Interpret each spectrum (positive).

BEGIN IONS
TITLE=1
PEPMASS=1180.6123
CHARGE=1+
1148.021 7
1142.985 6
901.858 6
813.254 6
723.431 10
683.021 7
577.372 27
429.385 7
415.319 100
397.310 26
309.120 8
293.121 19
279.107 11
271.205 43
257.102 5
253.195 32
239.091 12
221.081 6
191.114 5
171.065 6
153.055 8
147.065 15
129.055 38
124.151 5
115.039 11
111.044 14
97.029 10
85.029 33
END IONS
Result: [M+NH4]+ of C56H90O25; probably CC1=C(CCC(C)COC2OC(CO)C(O)C(O)C2O)OC2CC3C4CC=C5CC(OC6OC(CO)C(OC7OC(COC8OC(C)C(O)C(O)C8O)C(O)C7O)C(O)C6OC6OC(C)C(O)C(O)C6O)CCC5(C)C4CCC3(C)C12 or a near isomer. Retention 5.7 min.
Chance of each structure for C56H90O25 [M+NH4]+: CC1=C(CCC(C)COC2OC(CO)C(O)C(O)C2O)OC2CC3C4CC=C5CC(OC6OC(CO)C(OC7OC(COC8OC(C)C(O)C(O)C8O)C(O)C7O)C(O)C6OC6OC(C)C(O)C(O)C6O)CCC5(C)C4CCC3(C)C12 0.74 | something else 0.26
Peak formulas, by exact mass: 723.431: C39H63O12+ | 415.319: C27H43O3+ | 397.310: C27H41O2+ | 309.120: C12H21O9+ | 293.121: C22H15N+• | 279.107: C11H19O8+ | 271.205: C19H27O+ | 257.102: C12H17O6+ | 253.195: C19H25+ | 239.091: C12H15O5+ | 221.081: C12H13O4+ | 171.065: C8H11O4+ | 153.055: C8H9O3+ | 147.065: C6H11O4+ | 129.055: C6H9O3+ | 115.039: C5H7O3+ | 111.044: C6H7O2+ | 97.029: C5H5O2+ | 85.029: C4H5O2+

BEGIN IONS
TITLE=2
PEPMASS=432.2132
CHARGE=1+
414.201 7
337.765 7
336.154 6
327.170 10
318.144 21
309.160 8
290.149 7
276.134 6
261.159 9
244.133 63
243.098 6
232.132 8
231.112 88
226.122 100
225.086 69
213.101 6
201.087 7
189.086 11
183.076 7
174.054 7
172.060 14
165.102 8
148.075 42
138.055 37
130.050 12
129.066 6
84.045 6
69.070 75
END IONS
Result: Tentatively Citrinamide A, C=CC(C)(C)C(=O)Nc1ccccc1C(=O)CCNC(=O)CCC(NC(C)=O)C(=O)O (C22H29N3O6, [M+H]+). Class: Carboxylic acids and derivatives. Retention 5.9 min.
Chance of each structure for C22H29N3O6 [M+H]+: Citrinamide A, C=CC(C)(C)C(=O)Nc1ccccc1C(=O)CCNC(=O)CCC(NC(C)=O)C(=O)O 0.66 | something else 0.34
Peak formulas, by exact mass: 414.201: C22H28N3O5+ (H2O lost) | 327.170: C19H23N2O3+ (C3H7NO3 lost) | 318.144: C16H20N3O4+ (C6H10O2 lost) | 309.160: C19H21N2O2+ (C3H9NO4 lost) | 290.149: C15H20N3O3+ (C7H10O3 lost) | 276.134: C14H18N3O3+ (C8H12O3 lost) | 261.159: C15H21N2O2+ (C7H9NO4 lost) | 244.133: C15H18NO2+ (C7H12N2O4 lost) | 243.098: C10H15N2O5+ (C12H15NO lost) | 232.132: C14H18NO2+ | 231.112: C13H15N2O2+ | 226.122: C15H16NO+ | 225.086: C10H13N2O4+ | 213.101: C13H13N2O+ | 201.087: C8H13N2O4+ | 189.086: C7H13N2O4+ | 183.076: C8H11N2O3+ | 174.054: C10H8NO2+ | 172.060: C7H10NO4+ | 165.102: C9H13N2O+ | 148.075: C9H10NO+ | 138.055: C7H8NO2+ | 130.050: C5H8NO3+ | 129.066: C5H9N2O2+ | 84.045: C4H6NO+ | 69.070: C5H9+

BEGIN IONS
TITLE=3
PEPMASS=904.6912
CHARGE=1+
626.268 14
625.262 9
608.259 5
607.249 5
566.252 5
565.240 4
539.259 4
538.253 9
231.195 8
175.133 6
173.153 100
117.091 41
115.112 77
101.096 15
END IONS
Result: Best ion formula, uncertain: C46H98NO15+. Retention 8.2 min.
Chance of each structure for C46H94O15 [M+NH4]+: CCCCOCC(C)OCC(C)OCC(C)OCC(C)OCC(C)OCC(C)OCC(C)OCC(C)OCC(C)OCC(C)OCC(C)OCC(C)OCC(C)OCC(C)O 0.43 | CCCCOC(C)COC(C)COC(C)COC(C)COC(C)COC(C)COC(C)COC(C)COC(C)COC(C)COC(C)COC(C)COC(C)COC(C)CO 0.09 | something else 0.48
Peak formulas, by exact mass: 231.195: C13H27O3+ | 175.133: C9H19O3+ | 173.153: C10H21O2+ | 117.091: C6H13O2+ | 115.112: C7H15O+ | 101.096: C6H13O+

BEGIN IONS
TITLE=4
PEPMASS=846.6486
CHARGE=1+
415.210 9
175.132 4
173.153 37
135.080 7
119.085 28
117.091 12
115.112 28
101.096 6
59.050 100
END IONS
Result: Fragments with one fitting formula: 119.085 C9H11+, 117.091 C6H13O2+, 115.112 C7H15O+, 101.096 C6H13O+, 59.050 C3H7O+. No formula scored well. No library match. Retention 7.6 min.

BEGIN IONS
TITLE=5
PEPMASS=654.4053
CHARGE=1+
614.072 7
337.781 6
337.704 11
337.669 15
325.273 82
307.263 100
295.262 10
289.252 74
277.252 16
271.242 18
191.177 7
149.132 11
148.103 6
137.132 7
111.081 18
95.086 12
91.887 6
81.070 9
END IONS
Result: Fragments with one fitting formula: 149.132 C11H17+, 137.132 C10H17+, 111.081 C7H11O+, 95.086 C7H11+, 81.070 C6H9+. No formula scored well. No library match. Retention 5.5 min.

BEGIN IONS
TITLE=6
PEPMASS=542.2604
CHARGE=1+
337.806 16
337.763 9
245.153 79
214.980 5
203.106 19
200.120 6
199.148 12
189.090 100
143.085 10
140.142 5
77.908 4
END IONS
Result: Ion C26H40NO11+, likely [M+NH4]+ of C26H36O11; structure open. This scan alone may not settle the call. Retention 6.0 min.
Peak formulas, by exact mass: 245.153: C16H21O2+ | 203.106: C13H15O2+ | 199.148: C15H19+ | 189.090: C12H13O2+ | 143.085: C11H11+

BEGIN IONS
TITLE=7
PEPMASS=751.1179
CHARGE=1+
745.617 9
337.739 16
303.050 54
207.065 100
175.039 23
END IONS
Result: Candidate ion formulas, none certain: C26H32NaO24+ 0.19; C35H27O19+ 0.13. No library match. Retention 5.7 min.

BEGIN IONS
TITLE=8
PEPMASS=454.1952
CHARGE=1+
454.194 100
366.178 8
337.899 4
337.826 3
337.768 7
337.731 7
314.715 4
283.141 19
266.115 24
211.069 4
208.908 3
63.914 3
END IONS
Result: Tentatively Citrinamide A, C=CC(C)(C)C(=O)Nc1ccccc1C(=O)CCNC(=O)CCC(NC(C)=O)C(=O)O (C22H29N3O6, [M+Na]+). Another ion of the same compound would help confirm this. Retention 6.0 min.
Peak formulas, by exact mass: 454.194: C22H29N3NaO6+ (precursor) | 366.178: C19H25N3NaO3+ (C3H4O3 lost) | 283.141: C15H20N2NaO2+ (C7H9NO4 lost) | 266.115: C15H17NNaO2+ (C7H12N2O4 lost) | 211.069: C7H12N2NaO4+

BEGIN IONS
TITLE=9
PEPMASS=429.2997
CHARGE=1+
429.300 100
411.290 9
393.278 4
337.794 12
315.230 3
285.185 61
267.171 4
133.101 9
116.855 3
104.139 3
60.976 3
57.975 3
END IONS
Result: Ion C27H41O4+, likely [M+H]+ of C27H40O4; structure open. This scan alone may not settle the call. Retention 6.9 min.
Chance of each structure for C27H40O4 [M+H]+: CC1CCC2(OC1)OC1CC3C4CCC5=CC(O)CCC5(C)C4C(=O)CC3(C)C1C2C 0.07 | CC1CCC2(OC1)OC1CC3C4CC(O)C5=CC(=O)CCC5(C)C4CCC3(C)C1C2C 0.03 | something else 0.90
Peak formulas, by exact mass: 429.300: C27H41O4+ (precursor) | 411.290: C27H39O3+ (H2O lost) | 393.278: C27H37O2+ (2 H2O lost) | 285.185: C19H25O2+ (C8H16O2 lost) | 133.101: C10H13+

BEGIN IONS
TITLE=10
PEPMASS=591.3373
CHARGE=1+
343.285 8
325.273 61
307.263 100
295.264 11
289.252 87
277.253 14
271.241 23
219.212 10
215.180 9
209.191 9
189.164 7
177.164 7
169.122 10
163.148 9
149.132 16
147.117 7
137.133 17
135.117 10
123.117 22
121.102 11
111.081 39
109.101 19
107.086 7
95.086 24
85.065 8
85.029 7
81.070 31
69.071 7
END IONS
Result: Candidate ion formulas, none certain: C29H51O12+ 0.70. Top candidate: [M+H]+ of C29H50O12. Under C29H51O12+: peaks explained: 343.285 C20H39O4+, 325.273 C20H37O3+, 307.263 C20H35O2+, 295.264 C19H35O2+, 289.252 C20H33O+, 277.253 C19H33O+, 271.241 C20H31+, 219.212 C16H27+, 215.180 C16H23+, 209.191 C14H25O+, 189.164 C14H21+, 177.164 C13H21+, 169.122 C10H17O2+, 163.148 C12H19+, 149.132 C11H17+, 147.117 C11H15+, 137.133 C10H17+, 135.117 C10H15+, 123.117 C9H15+, 121.102 C9H13+, 111.081 C7H11O+, 109.101 C8H13+, 107.086 C8H11+, 95.086 C7H11+, 85.065 C5H9O+, 85.029 C4H5O2+, 81.070 C6H9+, 69.071 C5H9+. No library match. Retention 5.5 min.

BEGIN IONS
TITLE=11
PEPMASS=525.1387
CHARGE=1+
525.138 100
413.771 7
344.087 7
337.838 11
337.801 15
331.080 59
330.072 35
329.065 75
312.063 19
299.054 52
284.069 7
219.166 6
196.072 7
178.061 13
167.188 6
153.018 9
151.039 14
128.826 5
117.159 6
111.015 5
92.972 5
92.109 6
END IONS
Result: Ion C27H25O11+, likely [M+H]+ of C27H24O11; structure open. Retention 6.6 min.
Chance of each structure for C27H24O11 [M+H]+: COc1cc(C(=O)C(CO)Oc2c(OC)cc(-c3cc(=O)c4c(O)cc(O)cc4o3)cc2OC)ccc1O (in silico) 0.20 | something else 0.80
Peak formulas, by exact mass: 525.138: C27H25O11+ (precursor) | 331.080: C17H15O7+ (C10H10O4 lost) | 330.072: C17H14O7+• | 329.065: C17H13O7+ (C10H12O4 lost) | 312.063: C17H12O6+• | 299.054: C16H11O6+ | 153.018: C7H5O4+ | 151.039: C8H7O3+

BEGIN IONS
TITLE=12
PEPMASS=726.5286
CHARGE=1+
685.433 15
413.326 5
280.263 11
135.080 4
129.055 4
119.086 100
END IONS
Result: Fragments with one fitting formula: 119.086 C9H11+. Candidate ion formulas, none certain: C44H72NO7+ 0.46; C37H77NO10P+ 0.38. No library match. Retention 8.1 min.

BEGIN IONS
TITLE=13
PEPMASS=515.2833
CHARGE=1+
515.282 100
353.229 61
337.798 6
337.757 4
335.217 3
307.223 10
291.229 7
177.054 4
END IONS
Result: Best ion formula, uncertain: C24H44NaO10+. Retention 6.0 min.
Peak formulas, by exact mass: 515.282: C24H44NaO10+ (precursor) | 353.229: C18H34NaO5+ (C6H10O5 lost) | 291.229: C17H32NaO2+ | 177.054: C10H9O3+

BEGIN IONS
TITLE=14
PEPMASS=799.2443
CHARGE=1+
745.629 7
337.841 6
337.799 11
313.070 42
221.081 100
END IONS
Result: Best ion formula, uncertain: C30H48NaO23+. Another ion of the same compound would help confirm this. Retention 6.2 min.
Peak formulas, by exact mass: 313.070: C17H13O6+ | 221.081: C12H13O4+

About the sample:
Organism: Phoenix dactylifera
Instrument: Orbitrap Fusion
This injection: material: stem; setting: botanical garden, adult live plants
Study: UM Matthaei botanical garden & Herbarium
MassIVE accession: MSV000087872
